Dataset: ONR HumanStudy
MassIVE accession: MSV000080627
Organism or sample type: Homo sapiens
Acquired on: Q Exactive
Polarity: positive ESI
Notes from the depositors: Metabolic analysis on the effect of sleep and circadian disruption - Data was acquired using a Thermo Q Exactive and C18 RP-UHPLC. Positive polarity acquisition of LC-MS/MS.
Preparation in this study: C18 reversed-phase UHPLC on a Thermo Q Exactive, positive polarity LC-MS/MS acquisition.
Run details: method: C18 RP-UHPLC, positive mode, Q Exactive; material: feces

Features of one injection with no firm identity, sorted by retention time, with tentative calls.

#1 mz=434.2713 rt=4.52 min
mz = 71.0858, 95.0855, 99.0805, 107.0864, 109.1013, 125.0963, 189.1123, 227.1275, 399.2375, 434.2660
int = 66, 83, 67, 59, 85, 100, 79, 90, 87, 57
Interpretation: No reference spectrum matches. No confident formula. Neutral losses: H2O + NH3 to 399.2375. Small ions: 109.1013 C8H13+, 107.0864 C8H11+, 95.0855 C7H11+, 71.0858 C5H11+.

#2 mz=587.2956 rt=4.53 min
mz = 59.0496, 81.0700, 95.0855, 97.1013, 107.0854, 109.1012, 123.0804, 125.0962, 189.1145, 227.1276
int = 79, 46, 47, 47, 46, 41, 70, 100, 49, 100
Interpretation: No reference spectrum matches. No confident formula. Small ions: 109.1012 C8H13+, 97.1013 C7H13+, 95.0855 C7H11+, 81.0700 C6H9+, 59.0496 C3H7O+.

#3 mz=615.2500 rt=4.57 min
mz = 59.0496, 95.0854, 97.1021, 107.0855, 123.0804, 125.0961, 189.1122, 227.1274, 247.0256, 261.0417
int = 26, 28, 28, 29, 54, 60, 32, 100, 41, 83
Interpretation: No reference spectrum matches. No confident formula. Small ions: 107.0855 C8H11+, 97.1021 C7H13+, 59.0496 C3H7O+.

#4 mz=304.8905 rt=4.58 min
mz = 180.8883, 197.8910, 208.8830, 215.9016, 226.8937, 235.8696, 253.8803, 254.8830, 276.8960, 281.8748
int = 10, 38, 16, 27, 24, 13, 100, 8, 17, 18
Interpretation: Reads as inorganic or metal-containing ion. Estimated probability 0.80.

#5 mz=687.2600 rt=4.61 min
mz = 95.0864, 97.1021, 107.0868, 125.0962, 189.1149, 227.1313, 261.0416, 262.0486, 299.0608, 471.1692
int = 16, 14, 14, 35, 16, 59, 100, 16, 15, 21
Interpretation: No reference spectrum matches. No confident formula. Small ions: 107.0868 C8H11+, 97.1021 C7H13+, 95.0864 C7H11+.

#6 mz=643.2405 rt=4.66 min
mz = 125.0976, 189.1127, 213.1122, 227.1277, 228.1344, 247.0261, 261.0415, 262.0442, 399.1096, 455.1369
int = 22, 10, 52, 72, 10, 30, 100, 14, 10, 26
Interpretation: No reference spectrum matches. No confident formula.

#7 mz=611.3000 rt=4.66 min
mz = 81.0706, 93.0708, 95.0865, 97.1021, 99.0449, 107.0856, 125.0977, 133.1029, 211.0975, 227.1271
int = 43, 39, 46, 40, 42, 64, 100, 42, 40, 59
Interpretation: Composition C29H48NaO12+; not identified further. Likely class: Glycerolipids. This ion alone may not settle the call. Estimated probability 0.96.

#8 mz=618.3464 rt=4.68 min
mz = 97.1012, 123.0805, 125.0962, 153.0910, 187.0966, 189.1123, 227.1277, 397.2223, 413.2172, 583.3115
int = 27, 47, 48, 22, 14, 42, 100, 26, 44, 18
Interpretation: Tentative composition C30H52NO12+. This ion alone may not settle the call. Estimated probability 0.71.
